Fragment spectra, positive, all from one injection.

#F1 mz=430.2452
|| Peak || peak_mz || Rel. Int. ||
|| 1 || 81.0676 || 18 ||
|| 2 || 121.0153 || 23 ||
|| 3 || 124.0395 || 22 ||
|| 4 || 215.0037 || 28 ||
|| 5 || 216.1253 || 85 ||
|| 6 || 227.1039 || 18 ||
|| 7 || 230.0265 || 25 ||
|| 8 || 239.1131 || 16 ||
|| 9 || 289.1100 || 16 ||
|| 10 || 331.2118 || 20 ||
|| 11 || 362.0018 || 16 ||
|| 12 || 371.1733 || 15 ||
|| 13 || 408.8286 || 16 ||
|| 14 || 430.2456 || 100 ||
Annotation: Ion formula probably C21H36NO8+. A better scan would help confirm this. Some main peaks are unassigned, so the spectrum may be mixed. Retention time: 3.3 min.

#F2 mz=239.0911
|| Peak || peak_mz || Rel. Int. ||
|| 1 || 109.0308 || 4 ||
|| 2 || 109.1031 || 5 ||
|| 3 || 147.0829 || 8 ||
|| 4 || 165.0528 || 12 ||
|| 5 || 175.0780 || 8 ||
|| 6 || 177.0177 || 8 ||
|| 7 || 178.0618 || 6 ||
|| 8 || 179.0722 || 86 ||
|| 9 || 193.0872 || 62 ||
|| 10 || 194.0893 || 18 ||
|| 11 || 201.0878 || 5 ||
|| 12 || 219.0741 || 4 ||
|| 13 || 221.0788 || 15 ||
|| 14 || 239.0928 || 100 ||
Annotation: Composition C12H15O5+; not identified further. A better scan would help confirm this. Retention time: 3.4 min.

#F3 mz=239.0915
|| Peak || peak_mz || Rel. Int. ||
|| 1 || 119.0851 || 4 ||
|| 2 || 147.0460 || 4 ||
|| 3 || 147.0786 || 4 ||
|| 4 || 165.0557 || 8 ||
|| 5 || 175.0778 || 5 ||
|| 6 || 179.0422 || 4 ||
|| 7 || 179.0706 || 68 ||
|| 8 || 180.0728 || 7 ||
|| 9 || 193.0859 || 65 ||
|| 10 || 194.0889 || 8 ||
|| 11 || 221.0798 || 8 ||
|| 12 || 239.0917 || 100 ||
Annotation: Ion C12H15O5+, likely [M+H]+ of C12H14O5; structure open. A better scan would help confirm this. Retention time: 3.4 min.
Peak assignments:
  119.0851 = C9H11+
  179.0706 = C10H11O3+ (loss of C2H4O2)
  193.0859 = C11H13O3+ (loss of CH2O2)
  221.0798 = C12H13O4+ (loss of H2O)
  239.0917 = C12H15O5+ (precursor)
Structure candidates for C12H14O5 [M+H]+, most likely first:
  3-carboxy-4-methyl-5-propylene-2-furanpropanoic acid, CC=Cc1oc(CCC(=O)O)c(C(=O)O)c1C, p=0.19
  3,4-dimethyl-5-carboxyethyl-2-furanacrylic acid, Cc1c(C=CC(=O)O)oc(CCC(=O)O)c1C, p=0.04
  other, p=0.77

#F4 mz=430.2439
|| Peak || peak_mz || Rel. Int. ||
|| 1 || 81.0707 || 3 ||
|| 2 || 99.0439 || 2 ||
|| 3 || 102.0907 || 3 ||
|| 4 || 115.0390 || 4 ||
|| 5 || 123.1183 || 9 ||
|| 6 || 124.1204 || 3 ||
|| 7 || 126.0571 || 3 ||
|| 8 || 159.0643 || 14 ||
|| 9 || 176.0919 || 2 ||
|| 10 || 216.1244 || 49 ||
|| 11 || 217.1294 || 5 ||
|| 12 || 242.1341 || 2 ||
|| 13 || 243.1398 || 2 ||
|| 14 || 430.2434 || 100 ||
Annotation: Composition C21H36NO8+; not identified further. A better scan would help confirm this. Retention time: 3.5 min.

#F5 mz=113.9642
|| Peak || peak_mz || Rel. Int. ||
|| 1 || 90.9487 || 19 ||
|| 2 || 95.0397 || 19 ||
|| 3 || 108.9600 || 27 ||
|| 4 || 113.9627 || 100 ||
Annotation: Probably not a sample metabolite as such: iron adduct ion, FeC2H4NO+. A better scan would help confirm this. Retention time: 3.5 min.

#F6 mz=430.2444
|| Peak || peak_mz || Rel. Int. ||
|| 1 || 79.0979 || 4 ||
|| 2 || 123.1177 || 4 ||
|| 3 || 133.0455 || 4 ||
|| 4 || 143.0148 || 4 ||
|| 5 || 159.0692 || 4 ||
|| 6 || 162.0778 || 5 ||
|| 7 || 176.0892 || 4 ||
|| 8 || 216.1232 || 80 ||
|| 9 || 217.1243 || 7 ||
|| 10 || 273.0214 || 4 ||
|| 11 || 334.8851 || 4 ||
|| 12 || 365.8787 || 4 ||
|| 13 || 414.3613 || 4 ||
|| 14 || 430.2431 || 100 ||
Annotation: Tentatively COC(=O)CCC(=O)OCCN1C(C)(C)CC(OC(=O)CCC(=O)OC)CC1(C)C (C21H35NO8, [M+H]+). A better scan would help confirm this. Retention time: 3.5 min.
Peak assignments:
  123.1177 = C9H15+
  216.1232 = C10H18NO4+
  430.2431 = C21H36NO8+ (precursor)
Structure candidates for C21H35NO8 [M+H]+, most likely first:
  COC(=O)CCC(=O)OCCN1C(C)(C)CC(OC(=O)CCC(=O)OC)CC1(C)C, p=0.69
  other, p=0.31

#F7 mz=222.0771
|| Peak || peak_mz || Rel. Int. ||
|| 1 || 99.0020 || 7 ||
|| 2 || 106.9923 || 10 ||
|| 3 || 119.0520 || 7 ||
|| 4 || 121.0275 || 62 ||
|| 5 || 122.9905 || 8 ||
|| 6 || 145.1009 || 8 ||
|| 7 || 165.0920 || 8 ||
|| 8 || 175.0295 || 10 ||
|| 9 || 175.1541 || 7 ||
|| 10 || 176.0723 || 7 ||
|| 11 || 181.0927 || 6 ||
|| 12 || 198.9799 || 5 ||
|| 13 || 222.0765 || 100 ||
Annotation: Losses from the precursor: CH2O2 to 176.0723. Fragments with one fitting formula: 145.1009 C11H13+. No formula scored well. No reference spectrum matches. Retention time: 3.5 min.

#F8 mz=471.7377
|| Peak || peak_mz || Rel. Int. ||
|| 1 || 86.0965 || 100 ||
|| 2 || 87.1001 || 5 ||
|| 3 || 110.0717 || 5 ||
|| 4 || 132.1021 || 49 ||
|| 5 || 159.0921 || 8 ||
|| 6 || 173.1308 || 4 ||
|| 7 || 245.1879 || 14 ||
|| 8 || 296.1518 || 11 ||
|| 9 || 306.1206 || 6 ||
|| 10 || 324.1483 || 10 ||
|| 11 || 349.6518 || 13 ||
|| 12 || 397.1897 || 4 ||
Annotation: Fragments with one fitting formula: 159.0921 C10H11N2+, 132.1021 C6H14NO2+, 86.0965 C5H12N+. Possible markers: 86.0965 (leucine or isoleucine immonium). No formula scored well. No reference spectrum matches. Retention time: 3.5 min.

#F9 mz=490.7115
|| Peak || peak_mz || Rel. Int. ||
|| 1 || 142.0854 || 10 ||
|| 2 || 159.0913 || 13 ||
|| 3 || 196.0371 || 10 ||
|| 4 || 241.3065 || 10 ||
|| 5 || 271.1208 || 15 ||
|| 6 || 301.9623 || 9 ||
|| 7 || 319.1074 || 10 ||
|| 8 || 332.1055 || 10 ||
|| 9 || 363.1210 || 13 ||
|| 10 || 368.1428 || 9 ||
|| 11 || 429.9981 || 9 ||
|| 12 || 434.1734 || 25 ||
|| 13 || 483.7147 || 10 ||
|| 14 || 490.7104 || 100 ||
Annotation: Fragments with one fitting formula: 159.0913 C10H11N2+. Possible markers: 159.0913 (tryptophan immonium). No formula scored well. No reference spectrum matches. Retention time: 3.5 min.

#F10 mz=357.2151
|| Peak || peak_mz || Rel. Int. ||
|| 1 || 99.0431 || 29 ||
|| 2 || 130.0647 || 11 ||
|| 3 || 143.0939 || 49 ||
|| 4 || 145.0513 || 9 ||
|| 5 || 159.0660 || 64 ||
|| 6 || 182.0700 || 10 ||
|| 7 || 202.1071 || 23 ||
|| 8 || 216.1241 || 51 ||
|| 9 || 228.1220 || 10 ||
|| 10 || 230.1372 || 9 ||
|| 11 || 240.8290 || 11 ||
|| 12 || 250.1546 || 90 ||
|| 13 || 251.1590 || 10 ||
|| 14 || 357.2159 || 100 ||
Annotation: Fragments with one fitting formula: 130.0647 C9H8N+. No formula scored well. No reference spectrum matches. Retention time: 3.5 min.

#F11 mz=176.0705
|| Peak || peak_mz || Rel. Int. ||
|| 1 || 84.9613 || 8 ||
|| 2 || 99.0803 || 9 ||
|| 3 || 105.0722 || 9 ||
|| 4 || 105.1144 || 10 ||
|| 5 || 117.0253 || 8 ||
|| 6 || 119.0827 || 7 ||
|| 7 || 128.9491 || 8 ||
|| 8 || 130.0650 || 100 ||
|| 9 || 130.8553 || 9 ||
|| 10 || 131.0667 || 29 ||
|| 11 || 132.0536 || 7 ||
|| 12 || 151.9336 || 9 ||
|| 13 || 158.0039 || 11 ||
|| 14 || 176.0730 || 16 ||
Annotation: Likely Indole-3-acetic acid, O=C(O)Cc1c[nH]c2ccccc12 (C10H9NO2, [M+H]+). A better scan would help confirm this. Retention time: 3.6 min.
Peak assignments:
  130.0650 = C9H8N+ indolylmethyl (quinolinium)
Structure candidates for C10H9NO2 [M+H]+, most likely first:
  Indole-3-acetic acid, O=C(O)Cc1c[nH]c2ccccc12, p=0.71
  other, p=0.29

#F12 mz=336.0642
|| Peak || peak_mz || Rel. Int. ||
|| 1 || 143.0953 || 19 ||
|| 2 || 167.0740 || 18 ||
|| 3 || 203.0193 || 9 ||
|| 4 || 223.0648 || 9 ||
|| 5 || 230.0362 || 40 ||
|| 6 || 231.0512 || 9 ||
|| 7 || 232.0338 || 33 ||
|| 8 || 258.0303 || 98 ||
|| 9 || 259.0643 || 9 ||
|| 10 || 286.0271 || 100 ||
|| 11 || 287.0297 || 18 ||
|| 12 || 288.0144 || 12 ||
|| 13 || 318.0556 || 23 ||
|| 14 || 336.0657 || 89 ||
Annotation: Candidate ion formulas, none certain: C14H14N3O5S+ (score 0.15, explains 44%). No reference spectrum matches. Retention time: 3.7 min.

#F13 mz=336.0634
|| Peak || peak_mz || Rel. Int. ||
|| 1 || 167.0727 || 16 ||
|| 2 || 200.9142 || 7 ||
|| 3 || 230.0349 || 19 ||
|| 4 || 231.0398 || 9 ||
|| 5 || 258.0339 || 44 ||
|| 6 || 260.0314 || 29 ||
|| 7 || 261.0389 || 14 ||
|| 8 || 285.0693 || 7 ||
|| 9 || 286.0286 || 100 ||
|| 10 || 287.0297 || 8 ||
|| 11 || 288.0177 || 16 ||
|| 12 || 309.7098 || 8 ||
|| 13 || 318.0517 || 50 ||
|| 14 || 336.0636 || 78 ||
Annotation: Ion formula probably C16H15ClNO5+. Retention time: 3.7 min.

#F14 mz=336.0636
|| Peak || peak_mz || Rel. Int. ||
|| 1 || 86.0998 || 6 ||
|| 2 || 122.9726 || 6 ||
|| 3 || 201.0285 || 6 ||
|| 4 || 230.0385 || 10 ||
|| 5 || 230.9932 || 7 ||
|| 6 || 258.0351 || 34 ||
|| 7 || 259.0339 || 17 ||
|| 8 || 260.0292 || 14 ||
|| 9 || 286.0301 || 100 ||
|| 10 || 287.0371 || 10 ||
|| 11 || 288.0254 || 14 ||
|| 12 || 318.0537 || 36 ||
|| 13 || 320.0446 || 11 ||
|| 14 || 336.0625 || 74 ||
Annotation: Ion formula probably C16H15ClNO5+. Some main peaks are unassigned, so the spectrum may be mixed. Retention time: 3.8 min.

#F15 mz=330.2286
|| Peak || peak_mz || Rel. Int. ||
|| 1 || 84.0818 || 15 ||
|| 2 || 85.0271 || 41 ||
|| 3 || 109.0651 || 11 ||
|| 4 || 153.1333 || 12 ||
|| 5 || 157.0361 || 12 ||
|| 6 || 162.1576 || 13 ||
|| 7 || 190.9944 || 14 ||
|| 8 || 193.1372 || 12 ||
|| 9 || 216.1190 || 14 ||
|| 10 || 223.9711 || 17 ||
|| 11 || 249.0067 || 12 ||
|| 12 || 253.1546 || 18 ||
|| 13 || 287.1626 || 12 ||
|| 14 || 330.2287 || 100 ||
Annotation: Ion formula probably C17H32NO5+. A better scan would help confirm this. Retention time: 3.8 min.

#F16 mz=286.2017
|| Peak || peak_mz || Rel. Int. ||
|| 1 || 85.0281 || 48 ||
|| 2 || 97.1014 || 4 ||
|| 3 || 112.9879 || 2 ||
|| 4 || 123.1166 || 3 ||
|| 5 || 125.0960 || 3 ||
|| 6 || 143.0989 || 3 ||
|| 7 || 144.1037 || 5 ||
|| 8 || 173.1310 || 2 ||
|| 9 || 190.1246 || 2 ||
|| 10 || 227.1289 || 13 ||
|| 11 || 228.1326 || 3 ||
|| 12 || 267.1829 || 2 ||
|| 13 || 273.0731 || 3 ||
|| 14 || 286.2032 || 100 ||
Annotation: Losses from the precursor: C3H9N to 227.1289. Fragments with one fitting formula: 125.0960 C8H13O+, 123.1166 C9H15+, 97.1014 C7H13+, 85.0281 C4H5O2+. Candidate ion formulas, none certain: C15H28NO4+ (score 0.40, explains 40%). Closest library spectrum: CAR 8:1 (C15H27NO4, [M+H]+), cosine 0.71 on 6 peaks; too weak to name it. Retention time: 3.8 min.

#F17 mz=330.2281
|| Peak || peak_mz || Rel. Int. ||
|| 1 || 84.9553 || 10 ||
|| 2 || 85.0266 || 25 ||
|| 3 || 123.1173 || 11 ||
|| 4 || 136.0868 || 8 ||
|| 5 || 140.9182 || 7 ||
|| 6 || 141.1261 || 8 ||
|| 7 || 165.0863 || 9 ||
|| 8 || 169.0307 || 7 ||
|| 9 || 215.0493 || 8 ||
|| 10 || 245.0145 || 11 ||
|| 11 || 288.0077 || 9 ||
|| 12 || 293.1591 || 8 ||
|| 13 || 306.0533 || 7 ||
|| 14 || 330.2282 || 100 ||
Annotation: Composition C17H32NO5+; not identified further. A better scan would help confirm this. Retention time: 3.8 min.

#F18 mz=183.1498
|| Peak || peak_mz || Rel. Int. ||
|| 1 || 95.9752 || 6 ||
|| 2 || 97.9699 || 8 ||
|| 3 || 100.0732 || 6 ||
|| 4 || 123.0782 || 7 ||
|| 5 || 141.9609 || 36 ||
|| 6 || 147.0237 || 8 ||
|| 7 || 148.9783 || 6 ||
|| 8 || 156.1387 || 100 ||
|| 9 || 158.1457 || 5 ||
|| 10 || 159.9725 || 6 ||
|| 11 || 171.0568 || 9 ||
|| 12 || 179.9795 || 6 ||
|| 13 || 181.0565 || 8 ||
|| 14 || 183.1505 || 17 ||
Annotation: Ion C10H19N2O+, likely [M+H]+ of C10H18N2O; structure open. A better scan would help confirm this. Retention time: 3.8 min.
Peak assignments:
  156.1387 = C9H18NO+ (loss of HCN)
  183.1505 = C10H19N2O+ (precursor)

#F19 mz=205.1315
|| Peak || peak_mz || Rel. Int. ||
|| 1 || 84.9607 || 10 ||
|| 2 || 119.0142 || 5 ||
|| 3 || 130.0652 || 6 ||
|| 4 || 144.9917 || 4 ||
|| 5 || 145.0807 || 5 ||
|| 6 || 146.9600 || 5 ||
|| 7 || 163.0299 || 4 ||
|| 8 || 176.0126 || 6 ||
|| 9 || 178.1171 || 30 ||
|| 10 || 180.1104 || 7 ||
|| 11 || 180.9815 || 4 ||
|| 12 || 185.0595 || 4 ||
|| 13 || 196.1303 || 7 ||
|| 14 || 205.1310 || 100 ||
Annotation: Composition C10H18N2NaO+; not identified further. A better scan would help confirm this. Retention time: 3.8 min.

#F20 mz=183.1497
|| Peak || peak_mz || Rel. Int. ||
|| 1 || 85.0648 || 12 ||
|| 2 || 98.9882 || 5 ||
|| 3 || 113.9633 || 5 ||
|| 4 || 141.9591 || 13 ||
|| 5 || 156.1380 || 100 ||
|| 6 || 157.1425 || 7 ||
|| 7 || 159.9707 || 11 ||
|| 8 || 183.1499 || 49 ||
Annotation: Ion C10H19N2O+, likely [M+H]+ of C10H18N2O; structure open. A better scan would help confirm this. Retention time: 3.8 min.
Peak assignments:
  85.0648 = C5H9O+ (loss of C5H10N2)
  156.1380 = C9H18NO+ (loss of HCN)
  183.1499 = C10H19N2O+ (precursor)

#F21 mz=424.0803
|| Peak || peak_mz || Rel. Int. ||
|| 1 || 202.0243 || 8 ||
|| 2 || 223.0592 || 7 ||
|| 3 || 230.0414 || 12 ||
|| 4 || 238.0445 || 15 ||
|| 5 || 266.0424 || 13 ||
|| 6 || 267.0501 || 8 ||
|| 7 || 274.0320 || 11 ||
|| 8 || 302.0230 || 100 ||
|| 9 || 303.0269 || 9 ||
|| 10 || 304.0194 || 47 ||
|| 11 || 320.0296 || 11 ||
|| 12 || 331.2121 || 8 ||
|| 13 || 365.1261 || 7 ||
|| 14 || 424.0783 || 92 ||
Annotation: Composition C19H19ClNO8+; not identified further. A better scan would help confirm this. Retention time: 3.8 min.

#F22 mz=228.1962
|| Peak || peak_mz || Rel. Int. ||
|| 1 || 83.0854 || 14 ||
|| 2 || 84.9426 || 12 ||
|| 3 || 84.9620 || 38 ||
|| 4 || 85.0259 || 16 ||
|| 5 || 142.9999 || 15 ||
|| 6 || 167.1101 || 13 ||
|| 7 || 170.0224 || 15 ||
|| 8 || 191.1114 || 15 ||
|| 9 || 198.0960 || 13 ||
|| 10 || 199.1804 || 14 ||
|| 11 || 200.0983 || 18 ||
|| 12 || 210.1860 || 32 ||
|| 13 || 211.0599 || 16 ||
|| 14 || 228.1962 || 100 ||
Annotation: Ion formula probably C13H26NO2+. Some main peaks are unassigned, so the spectrum may be mixed. Retention time: 3.8 min.

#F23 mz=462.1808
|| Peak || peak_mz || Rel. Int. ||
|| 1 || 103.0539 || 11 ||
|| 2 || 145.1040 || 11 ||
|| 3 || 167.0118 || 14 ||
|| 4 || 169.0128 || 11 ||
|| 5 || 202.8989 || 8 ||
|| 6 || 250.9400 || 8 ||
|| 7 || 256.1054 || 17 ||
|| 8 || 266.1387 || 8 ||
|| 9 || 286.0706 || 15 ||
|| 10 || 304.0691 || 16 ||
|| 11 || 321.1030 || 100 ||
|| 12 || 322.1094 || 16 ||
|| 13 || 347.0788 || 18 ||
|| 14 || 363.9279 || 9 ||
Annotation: Ion C21H28N5O5S+, likely [M+H]+ of C21H27N5O5S; structure open. Class: Benzene and substituted derivatives. Retention time: 3.9 min.
Peak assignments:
  103.0539 = C8H7+
  145.1040 = C8H17S+
  169.0128 = C7H5O5+
  256.1054 = C11H16N2O5+•
  266.1387 = C14H20NO4+
  286.0706 = C15H12NO5+
  321.1030 = C16H19NO4S+•
Structure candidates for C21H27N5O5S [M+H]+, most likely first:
  4-trans-Hydroxyglipizide, Cc1cnc(C(=O)NCCc2ccc(S(=O)(=O)NC(=O)NC3CCC(O)CC3)cc2)cn1, p=0.21
  3-cis-Hydroxyglipizide, Cc1cnc(C(=O)NCCc2ccc(S(=O)(=O)NC(=O)NC3CCCC(O)C3)cc2)cn1, p=0.15
  Cc1cnc(C(=O)NCCc2ccc(S(=O)(=O)NC(=O)NC3CCCCC3O)cc2)cn1 (in silico), p=0.04
  other, p=0.60

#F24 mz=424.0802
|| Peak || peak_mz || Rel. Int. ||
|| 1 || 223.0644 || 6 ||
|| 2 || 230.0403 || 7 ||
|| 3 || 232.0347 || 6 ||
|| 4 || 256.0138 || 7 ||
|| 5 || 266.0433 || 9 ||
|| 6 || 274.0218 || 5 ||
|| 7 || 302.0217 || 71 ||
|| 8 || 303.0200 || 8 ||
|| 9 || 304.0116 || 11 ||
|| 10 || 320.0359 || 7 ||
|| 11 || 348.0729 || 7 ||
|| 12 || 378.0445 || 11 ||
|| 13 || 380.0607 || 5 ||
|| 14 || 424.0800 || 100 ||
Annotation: Tentatively CCOC(=O)c1c(COCC(=O)O)nc(CO)c(C(=O)O)c1-c1ccccc1Cl or a related isomer (C19H18ClNO8, [M+H]+). Class: Benzene and substituted derivatives. A better scan would help confirm this. Retention time: 3.9 min.
Peak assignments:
  266.0433 = C9H13ClNO6+
  302.0217 = C15H9ClNO4+
  424.0800 = C19H19ClNO8+ (precursor)
Structure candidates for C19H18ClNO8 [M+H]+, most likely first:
  CCOC(=O)c1c(COCC(=O)O)nc(CO)c(C(=O)O)c1-c1ccccc1Cl, p=0.22
  CCOC(=O)c1c(COCC(=O)O)nc(C)c(C(=O)O)c1-c1c(O)cccc1Cl (in silico), p=0.03
  other, p=0.75

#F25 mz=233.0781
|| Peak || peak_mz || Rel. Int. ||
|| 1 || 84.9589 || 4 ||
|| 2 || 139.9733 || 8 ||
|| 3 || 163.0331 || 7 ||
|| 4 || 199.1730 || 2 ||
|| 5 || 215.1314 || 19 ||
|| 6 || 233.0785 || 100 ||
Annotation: Ion formula probably C11H14NaO4+. This ion alone may not settle the call. Retention time: 3.9 min.

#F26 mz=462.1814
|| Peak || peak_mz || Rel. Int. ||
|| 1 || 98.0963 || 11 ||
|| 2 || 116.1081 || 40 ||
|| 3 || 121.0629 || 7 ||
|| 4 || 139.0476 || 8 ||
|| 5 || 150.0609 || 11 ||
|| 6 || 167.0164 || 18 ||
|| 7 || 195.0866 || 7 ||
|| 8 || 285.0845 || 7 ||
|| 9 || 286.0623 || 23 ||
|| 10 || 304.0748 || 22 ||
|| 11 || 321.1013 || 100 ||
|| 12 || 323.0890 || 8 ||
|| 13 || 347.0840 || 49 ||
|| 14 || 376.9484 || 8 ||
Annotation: Ion C21H28N5O5S+, likely [M+H]+ of C21H27N5O5S; structure open. Retention time: 3.9 min.
Peak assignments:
  98.0963 = C6H12N+
  167.0164 = C8H7O2S+
  195.0866 = C8H11N4O2+
  286.0623 = C11H14N2O5S+•
  304.0748 = C14H14N3O3S+
  321.1013 = C14H17N4O3S+
  347.0840 = C20H15N2O2S+
Structure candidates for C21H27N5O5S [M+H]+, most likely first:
  4-trans-Hydroxyglipizide, Cc1cnc(C(=O)NCCc2ccc(S(=O)(=O)NC(=O)NC3CCC(O)CC3)cc2)cn1, p=0.32
  3-cis-Hydroxyglipizide, Cc1cnc(C(=O)NCCc2ccc(S(=O)(=O)NC(=O)NC3CCCC(O)C3)cc2)cn1, p=0.12
  Cc1cncc(C(=O)NCCc2ccc(S(=O)(=O)NC(=O)NC3CCC(O)CC3)cc2)n1 (in silico), p=0.04
  other, p=0.52

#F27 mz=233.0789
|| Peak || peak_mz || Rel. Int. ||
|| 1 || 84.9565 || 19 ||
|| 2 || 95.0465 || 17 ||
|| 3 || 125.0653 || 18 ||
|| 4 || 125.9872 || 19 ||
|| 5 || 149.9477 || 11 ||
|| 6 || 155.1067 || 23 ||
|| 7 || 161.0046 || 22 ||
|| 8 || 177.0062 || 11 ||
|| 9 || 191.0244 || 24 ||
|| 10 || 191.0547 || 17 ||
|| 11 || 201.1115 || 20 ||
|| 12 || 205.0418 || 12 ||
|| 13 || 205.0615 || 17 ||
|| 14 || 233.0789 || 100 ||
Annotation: Ion formula probably C11H14NaO4+. This ion alone may not settle the call. Some main peaks are unassigned, so the spectrum may be mixed. Retention time: 3.9 min.

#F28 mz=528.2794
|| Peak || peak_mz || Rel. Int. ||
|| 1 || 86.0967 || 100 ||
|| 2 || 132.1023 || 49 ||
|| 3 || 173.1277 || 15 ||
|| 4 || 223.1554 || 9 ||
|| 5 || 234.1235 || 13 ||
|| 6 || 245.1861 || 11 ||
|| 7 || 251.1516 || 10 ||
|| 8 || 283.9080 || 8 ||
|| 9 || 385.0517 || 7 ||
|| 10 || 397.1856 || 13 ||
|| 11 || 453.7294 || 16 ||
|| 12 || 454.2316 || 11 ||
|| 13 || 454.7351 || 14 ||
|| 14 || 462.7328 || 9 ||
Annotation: Fragments with one fitting formula: 132.1023 C6H14NO2+, 86.0967 C5H12N+. Possible markers: 86.0967 (leucine or isoleucine immonium). No formula scored well. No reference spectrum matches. Retention time: 3.9 min.

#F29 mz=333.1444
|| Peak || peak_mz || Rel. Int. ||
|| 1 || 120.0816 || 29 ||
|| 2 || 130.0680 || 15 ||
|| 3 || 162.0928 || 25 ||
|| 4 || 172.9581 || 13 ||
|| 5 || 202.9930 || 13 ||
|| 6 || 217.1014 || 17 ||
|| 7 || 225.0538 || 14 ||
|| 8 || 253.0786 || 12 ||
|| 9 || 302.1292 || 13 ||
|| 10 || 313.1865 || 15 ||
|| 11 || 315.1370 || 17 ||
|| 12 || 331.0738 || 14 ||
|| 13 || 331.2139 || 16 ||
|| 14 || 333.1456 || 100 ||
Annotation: Ion formula probably C17H21N2O5+. A better scan would help confirm this. Retention time: 3.9 min.

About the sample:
Source: Homo sapiens
Acquired on: maXis 4G
Preparation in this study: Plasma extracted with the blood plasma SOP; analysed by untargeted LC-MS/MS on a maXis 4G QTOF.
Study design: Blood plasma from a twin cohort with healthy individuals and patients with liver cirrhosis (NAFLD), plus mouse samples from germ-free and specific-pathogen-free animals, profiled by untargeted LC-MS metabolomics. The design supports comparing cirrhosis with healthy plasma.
Material: blood plasma
Clinical group: healthy
Dataset: Nobel twin study blood plasma
Repository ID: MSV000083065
